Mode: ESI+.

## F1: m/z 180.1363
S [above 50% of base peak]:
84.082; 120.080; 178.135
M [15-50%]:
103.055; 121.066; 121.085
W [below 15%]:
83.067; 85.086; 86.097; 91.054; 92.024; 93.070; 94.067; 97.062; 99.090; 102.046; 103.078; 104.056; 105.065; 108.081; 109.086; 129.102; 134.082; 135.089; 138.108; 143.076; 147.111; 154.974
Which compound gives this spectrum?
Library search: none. Formula: undetermined. Low-mass fragments fit 86.097 C5H12N+, 84.082 C5H10N+. RT 3.8 min.

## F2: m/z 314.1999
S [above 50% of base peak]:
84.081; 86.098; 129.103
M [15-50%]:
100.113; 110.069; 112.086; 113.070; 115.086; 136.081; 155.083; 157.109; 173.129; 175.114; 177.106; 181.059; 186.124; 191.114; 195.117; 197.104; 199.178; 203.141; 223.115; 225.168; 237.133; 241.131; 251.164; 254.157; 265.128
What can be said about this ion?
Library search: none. Formula: undetermined. Low-mass fragments fit 115.086 C5H11N2O+, 100.113 C6H14N+, 86.098 C5H12N+, 84.081 C5H10N+. RT 4.0 min.

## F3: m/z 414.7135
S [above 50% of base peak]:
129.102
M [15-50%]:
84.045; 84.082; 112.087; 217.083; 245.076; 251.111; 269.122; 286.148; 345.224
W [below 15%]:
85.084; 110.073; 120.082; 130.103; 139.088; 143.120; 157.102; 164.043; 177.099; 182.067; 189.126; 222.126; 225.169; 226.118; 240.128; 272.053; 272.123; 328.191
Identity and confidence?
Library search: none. Formula: undetermined. Low-mass fragments fit 84.082 C5H10N+. RT 3.9 min.

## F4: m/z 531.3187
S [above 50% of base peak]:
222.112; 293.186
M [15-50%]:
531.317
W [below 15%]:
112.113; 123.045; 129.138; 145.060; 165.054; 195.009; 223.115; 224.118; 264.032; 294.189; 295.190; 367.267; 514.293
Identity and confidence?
Likely Kukoamine A, O=C(CCc1ccc(O)c(O)c1)NCCCNCCCCNCCCNC(=O)CCc1ccc(O)c(O)c1 (C28H42N4O6, [M+H]+). Confidence 0.80. RT 4.0 min.
Ranked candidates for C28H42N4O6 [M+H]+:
  Kukoamine A, O=C(CCc1ccc(O)c(O)c1)NCCCNCCCCNCCCNC(=O)CCc1ccc(O)c(O)c1 80%
  Kukoamine B, NCCCN(CCCCNCCCNC(=O)CCc1ccc(O)c(O)c1)C(=O)CCc1ccc(O)c(O)c1 14%
  none of these 6%
Peaks:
  531.317 = precursor
  293.186 = C16H25N2O3+
  222.112 = C12H16NO3+
  165.054 = C9H9O3+

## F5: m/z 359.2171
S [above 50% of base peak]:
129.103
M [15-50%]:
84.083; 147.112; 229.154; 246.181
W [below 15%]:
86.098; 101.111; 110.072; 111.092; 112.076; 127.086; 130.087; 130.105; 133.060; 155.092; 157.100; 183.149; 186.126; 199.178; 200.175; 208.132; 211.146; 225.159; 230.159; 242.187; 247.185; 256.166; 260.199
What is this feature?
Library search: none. Formula candidates: C17H31N2O6+ (80% of fragment height). Low-mass fragments fit 86.098 C5H12N+. RT 3.8 min.

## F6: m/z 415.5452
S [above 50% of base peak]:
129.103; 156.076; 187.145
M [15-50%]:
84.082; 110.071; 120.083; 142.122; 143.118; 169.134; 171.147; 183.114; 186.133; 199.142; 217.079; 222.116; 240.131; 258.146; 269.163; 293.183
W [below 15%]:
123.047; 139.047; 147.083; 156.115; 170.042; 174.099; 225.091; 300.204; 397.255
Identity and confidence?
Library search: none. Formula: undetermined. Low-mass fragments fit 84.082 C5H10N+. RT 3.9 min.

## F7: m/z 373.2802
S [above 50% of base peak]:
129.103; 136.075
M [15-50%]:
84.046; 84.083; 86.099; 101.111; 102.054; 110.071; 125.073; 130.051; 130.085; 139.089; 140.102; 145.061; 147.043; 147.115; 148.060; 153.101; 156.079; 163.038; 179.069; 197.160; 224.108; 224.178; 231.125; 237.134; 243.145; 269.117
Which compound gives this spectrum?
[M+H]+ of C18H36N4O4; a weak lead is Leu-Lys-Leu, CC(C)CC(N)C(=O)NC(CCCCN)C(=O)NC(CC(C)C)C(=O)O or something close to it. This scan alone may not settle the call. Confidence 0.51. RT 4.1 min.
Peaks:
  243.145 = C10H19N4O3+
  224.178 = C12H22N3O+
  163.038 = C9H7O3+
  153.101 = C8H13N2O+
  148.060 = C5H10NO4+
  147.115 = C11H15+
  147.043 = C9H7O2+
  145.061 = C5H9N2O3+
  136.075 = C8H10NO+
  130.051 = C5H8NO3+
  110.071 = C5H8N3+
  102.054 = C4H8NO2+
  84.046 = C4H6NO+

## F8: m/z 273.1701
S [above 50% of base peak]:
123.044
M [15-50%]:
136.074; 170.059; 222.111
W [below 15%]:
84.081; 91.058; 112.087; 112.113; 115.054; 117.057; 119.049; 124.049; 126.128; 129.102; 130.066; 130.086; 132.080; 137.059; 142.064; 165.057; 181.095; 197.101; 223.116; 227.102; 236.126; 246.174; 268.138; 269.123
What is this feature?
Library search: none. Formula candidates: C15H21N4O+ (69% of fragment height). Low-mass fragments fit 126.128 C8H16N+, 112.113 C7H14N+, 84.081 C5H10N+. RT 4.1 min.

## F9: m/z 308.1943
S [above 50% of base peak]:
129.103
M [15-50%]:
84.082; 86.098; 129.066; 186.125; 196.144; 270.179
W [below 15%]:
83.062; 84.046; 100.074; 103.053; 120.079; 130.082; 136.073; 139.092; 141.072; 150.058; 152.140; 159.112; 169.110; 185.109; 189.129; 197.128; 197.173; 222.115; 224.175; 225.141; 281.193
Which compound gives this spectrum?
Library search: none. Formula candidates: C16H26N3O3+ (83% of fragment height). Low-mass fragments fit 86.098 C5H12N+, 84.082 C5H10N+, 84.046 C4H6NO+, 83.062 C4H7N2+. RT 4.1 min.

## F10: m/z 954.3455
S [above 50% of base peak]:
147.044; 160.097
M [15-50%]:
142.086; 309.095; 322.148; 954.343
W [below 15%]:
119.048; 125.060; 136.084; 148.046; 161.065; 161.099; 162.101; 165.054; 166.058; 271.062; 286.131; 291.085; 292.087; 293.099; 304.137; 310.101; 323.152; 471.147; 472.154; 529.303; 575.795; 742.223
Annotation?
Best ion formula, uncertain: C40H60NO25+. Confidence 0.57. RT 4.1 min.
Peaks:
  954.343 = precursor
  322.148 = C13H24NO8+
  309.095 = C15H17O7+
  304.137 = C13H22NO7+
  291.085 = C15H15O6+
  286.131 = C13H20NO6+
  271.062 = C15H11O5+
  165.054 = C9H9O3+
  160.097 = C7H14NO3+
  147.044 = C9H7O2+
  142.086 = C7H12NO2+
  125.060 = C7H9O2+

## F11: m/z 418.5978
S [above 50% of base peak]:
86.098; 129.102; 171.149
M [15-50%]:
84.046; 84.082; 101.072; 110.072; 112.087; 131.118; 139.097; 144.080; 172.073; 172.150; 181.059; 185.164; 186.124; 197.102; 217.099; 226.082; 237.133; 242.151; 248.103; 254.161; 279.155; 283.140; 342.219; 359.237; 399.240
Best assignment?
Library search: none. Formula: undetermined. Low-mass fragments fit 101.072 C4H9N2O+, 86.098 C5H12N+, 84.082 C5H10N+, 84.046 C4H6NO+. RT 4.0 min.

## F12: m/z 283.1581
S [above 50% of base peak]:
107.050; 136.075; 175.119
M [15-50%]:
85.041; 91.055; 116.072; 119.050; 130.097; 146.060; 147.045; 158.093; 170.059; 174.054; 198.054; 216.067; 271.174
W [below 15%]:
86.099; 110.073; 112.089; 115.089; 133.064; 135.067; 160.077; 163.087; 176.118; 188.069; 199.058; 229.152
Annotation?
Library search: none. Formula: undetermined. Low-mass fragments fit 85.041 C3H5N2O+. RT 3.9 min.

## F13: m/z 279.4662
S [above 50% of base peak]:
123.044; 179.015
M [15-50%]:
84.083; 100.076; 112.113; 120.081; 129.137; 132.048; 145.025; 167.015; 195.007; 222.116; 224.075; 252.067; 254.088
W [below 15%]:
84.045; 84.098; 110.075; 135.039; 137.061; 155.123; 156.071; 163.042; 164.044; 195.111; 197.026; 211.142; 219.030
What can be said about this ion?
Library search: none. Formula: undetermined. RT 4.1 min.

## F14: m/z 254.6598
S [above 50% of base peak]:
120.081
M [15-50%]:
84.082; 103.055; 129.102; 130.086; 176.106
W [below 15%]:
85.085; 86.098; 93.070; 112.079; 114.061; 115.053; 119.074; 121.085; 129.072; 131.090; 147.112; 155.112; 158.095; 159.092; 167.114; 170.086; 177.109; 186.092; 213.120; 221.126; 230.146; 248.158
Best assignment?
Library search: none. Formula: undetermined. RT 3.8 min.

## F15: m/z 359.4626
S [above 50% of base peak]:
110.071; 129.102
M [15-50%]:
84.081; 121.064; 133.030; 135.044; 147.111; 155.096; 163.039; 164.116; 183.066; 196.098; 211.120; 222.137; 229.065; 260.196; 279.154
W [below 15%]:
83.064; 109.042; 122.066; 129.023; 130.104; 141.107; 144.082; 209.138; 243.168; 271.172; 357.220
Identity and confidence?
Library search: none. Formula: undetermined. Low-mass fragments fit 147.111 C6H15N2O2+, 84.081 C5H10N+. RT 3.9 min.

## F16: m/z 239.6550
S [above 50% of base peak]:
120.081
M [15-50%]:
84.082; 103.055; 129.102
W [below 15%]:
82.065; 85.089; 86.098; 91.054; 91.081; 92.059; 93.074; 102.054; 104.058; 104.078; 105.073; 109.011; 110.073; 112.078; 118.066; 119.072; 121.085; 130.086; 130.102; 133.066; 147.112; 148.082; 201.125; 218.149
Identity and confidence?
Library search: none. Formula: undetermined. RT 4.1 min.

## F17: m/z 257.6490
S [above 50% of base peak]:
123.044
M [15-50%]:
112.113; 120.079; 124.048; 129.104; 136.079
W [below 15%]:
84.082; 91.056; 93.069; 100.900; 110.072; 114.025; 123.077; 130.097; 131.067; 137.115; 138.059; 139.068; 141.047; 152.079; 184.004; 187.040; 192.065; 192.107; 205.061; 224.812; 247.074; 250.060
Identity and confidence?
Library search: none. Formula: undetermined. RT 4.0 min.

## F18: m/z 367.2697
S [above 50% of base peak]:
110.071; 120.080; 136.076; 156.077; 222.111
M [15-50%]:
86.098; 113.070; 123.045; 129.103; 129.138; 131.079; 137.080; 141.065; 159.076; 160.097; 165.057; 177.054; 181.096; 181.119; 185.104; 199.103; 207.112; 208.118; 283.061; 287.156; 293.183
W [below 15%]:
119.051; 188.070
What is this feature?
Best ion formula, uncertain: C19H35N4O3+. This scan alone may not settle the call. Confidence 0.68. RT 4.2 min.
Ranked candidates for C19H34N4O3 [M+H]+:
  NCCCNCCCCNCCCNC(=O)CCc1ccc(O)c(O)c1 25%
  none of these 75%
Peaks:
  293.183 = C16H25N2O3+ (loss of C3H10N2)
  222.111 = C12H16NO3+
  207.112 = C11H15N2O2+
  188.070 = C11H10NO2+
  185.104 = C7H13N4O2+
  181.096 = C9H13N2O2+
  177.054 = C10H9O3+
  160.097 = C7H14NO3+
  159.076 = C6H11N2O3+
  156.077 = C6H10N3O2+
  141.065 = C6H9N2O2+
  136.076 = C8H10NO+
  129.138 = C7H17N2+
  123.045 = C7H7O2+
  113.070 = C5H9N2O+
  110.071 = C5H8N3+
  86.098 = C5H12N+

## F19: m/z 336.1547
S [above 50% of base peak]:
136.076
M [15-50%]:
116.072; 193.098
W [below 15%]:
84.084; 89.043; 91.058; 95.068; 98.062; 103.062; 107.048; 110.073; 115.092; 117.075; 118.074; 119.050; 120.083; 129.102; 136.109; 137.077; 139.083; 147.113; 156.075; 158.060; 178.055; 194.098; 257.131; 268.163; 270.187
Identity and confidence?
[M+H]+ of C16H21N3O5; a weak lead is Gly-Tyr-Pro, NCC(=O)NC(Cc1ccc(O)cc1)C(=O)N1CCCC1C(=O)O or something close to it. Likely class: Carboxylic acids and derivatives. Confidence 0.50. RT 3.8 min.
Ranked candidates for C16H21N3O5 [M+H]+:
  Gly-Tyr-Pro, NCC(=O)NC(Cc1ccc(O)cc1)C(=O)N1CCCC1C(=O)O 43%
  Tyr-Gly-Pro, NC(Cc1ccc(O)cc1)C(=O)NCC(=O)N1CCCC1C(=O)O 5%
  none of these 52%
Peaks:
  193.098 = C10H13N2O2+
  156.075 = C6H10N3O2+
  136.076 = C8H10NO+
  119.050 = C8H7O+
  116.072 = C5H10NO2+

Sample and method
Organism: Solanum tuberosum
Acquired on: maXis Impact
Treatment: Microwaved
Method: C18 reversed-phase, positive polarity, maXis Impact
Flesh color: Red
Material: potato tuber
Strain: All Red
Study: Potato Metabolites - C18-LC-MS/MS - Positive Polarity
Tags: Potato metabolites
MassIVE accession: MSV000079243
